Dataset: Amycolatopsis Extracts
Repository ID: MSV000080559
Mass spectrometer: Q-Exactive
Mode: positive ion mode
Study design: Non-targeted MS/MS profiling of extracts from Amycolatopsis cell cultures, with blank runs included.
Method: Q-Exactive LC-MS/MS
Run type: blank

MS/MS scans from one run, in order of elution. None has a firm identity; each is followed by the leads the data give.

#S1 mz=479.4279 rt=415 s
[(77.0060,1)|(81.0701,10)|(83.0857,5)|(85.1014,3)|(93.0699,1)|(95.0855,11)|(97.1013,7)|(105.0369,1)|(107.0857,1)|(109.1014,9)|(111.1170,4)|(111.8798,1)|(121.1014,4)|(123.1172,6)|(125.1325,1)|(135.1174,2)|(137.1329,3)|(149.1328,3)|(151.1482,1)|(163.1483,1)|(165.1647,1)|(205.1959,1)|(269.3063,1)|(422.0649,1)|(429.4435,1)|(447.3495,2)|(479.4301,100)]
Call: Tentative composition C31H59OS+. (p = 0.51).
Peak assignments: 77.0060: C2H5OS+; 81.0701: C6H9+; 83.0857: C6H11+; 85.1014: C6H13+; 93.0699: C7H9+; 95.0855: C7H11+; 97.1013: C7H13+; 105.0369: C4H9OS+; 107.0857: C8H11+; 109.1014: C8H13+; 111.1170: C8H15+; 121.1014: C9H13+; 123.1172: C9H15+; 125.1325: C9H17+; 135.1174: C10H15+; 137.1329: C10H17+; 149.1328: C11H17+; 151.1482: C11H19+; 163.1483: C12H19+; 165.1647: C12H21+; 205.1959: C15H25+; 429.4435: C31H57+ loss of H2OS; 479.4301: precursor

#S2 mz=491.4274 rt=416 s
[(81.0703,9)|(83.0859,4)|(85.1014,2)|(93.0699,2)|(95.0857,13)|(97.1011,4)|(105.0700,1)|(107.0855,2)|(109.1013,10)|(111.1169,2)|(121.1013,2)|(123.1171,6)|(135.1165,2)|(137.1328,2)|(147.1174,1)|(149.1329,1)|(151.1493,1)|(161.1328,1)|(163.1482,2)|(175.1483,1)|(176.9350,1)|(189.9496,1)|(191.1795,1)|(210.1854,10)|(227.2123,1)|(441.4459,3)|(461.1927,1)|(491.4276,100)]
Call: Low-mass fragments fit 163.1482 C12H19+, 161.1328 C12H17+, 151.1493 C11H19+, 149.1329 C11H17+, 147.1174 C11H15+, 137.1328 C10H17+, 123.1171 C9H15+, 121.1013 C9H13+, 111.1169 C8H15+, 109.1013 C8H13+, 107.0855 C8H11+, 105.0700 C8H9+, 97.1011 C7H13+, 95.0857 C7H11+, 93.0699 C7H9+, 85.1014 C6H13+, 83.0859 C6H11+, 81.0703 C6H9+. No confident formula. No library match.

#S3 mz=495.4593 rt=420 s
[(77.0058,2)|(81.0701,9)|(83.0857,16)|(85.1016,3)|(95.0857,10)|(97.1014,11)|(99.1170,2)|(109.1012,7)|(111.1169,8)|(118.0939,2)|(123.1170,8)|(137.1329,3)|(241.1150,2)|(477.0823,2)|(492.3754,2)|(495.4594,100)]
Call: Low-mass fragments fit 137.1329 C10H17+, 123.1170 C9H15+, 111.1169 C8H15+, 109.1012 C8H13+, 99.1170 C7H15+, 97.1014 C7H13+, 95.0857 C7H11+, 85.1016 C6H13+, 83.0857 C6H11+, 81.0701 C6H9+. Formula candidates: C35H59O+ (score 0.39, explains 79%). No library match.

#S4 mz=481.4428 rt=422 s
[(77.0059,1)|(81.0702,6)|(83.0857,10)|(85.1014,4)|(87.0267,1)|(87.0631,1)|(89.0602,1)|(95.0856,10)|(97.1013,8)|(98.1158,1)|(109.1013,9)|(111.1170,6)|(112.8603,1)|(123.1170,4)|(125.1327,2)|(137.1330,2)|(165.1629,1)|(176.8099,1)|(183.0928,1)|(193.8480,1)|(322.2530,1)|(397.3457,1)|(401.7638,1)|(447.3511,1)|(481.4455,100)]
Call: Formula candidates: C34H57O+ (score 0.56, explains 76%). The first would be C34H56O as [M+H]+. Under C34H57O+: peaks explained: 397.3457 C28H45O+, 165.1629 C12H21+, 137.1330 C10H17+, 125.1327 C9H17+, 123.1170 C9H15+, 111.1170 C8H15+, 109.1013 C8H13+, 97.1013 C7H13+, 95.0856 C7H11+, 85.1014 C6H13+, 83.0857 C6H11+, 81.0702 C6H9+. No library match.

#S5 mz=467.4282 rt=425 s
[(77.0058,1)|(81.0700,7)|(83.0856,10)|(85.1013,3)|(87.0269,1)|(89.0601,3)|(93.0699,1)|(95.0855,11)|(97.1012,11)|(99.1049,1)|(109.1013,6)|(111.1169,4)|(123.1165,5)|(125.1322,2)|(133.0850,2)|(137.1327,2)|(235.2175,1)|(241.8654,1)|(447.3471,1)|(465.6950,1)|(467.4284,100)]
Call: Low-mass fragments fit 137.1327 C10H17+, 125.1322 C9H17+, 111.1169 C8H15+, 109.1013 C8H13+, 97.1012 C7H13+, 95.0855 C7H11+, 93.0699 C7H9+, 89.0601 C4H9O2+, 85.1013 C6H13+, 83.0856 C6H11+, 81.0700 C6H9+. No confident formula. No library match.

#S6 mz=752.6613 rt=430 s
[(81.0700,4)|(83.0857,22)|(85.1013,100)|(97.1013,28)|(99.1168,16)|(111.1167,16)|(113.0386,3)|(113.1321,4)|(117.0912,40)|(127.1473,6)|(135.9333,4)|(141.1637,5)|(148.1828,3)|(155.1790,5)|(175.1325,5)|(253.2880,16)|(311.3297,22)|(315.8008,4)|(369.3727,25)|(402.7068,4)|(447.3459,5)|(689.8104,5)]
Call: Likely formula C42H86O9 ([M+NH4]+, ion C42H90NO9+). Likely class: Organooxygen compounds. (p = 0.81).
Chance of each structure for C42H86O9 [M+NH4]+: CCCCCCCCCCCCCCCCCCOCC(C)OCC(C)OCC(C)OCC(C)OCC(C)OCC(C)OCC(C)OCC(C)O (in silico): 0.20; none of these: 0.80
Peak assignments: 83.0857: C6H11+; 85.1013: C6H13+; 97.1013: C7H13+; 99.1168: C7H15+; 111.1167: C8H15+; 113.1321: C8H17+; 117.0912: C6H13O2+; 127.1473: C9H19+; 141.1637: C10H21+; 155.1790: C11H23+; 175.1325: C9H19O3+; 253.2880: C18H37+; 311.3297: C21H43O+; 369.3727: C24H49O2+

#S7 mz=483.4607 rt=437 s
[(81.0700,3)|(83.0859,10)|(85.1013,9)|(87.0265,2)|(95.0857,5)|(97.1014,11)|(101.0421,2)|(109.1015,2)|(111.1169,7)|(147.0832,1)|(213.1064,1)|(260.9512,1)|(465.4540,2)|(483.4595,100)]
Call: Formula candidates: C31H63OS+ (score 0.51, explains 86%); C34H59O+ (score 0.43, explains 70%). The first would be C31H62OS as [M+H]+. Under C31H63OS+: main product ions: 147.0832 C7H15OS+, 111.1169 C8H15+, 109.1015 C8H13+, 101.0421 C5H9S+, 97.1014 C7H13+, 95.0857 C7H11+, 87.0265 C4H7S+, 85.1013 C6H13+, 83.0859 C6H11+, 81.0700 C6H9+. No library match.

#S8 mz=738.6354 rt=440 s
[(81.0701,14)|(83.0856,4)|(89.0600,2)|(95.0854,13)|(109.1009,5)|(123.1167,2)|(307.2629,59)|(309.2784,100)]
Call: Low-mass fragments fit 95.0854 C7H11+, 81.0701 C6H9+. Formula candidates: C48H84NO4+ (score 0.15, explains 91%). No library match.
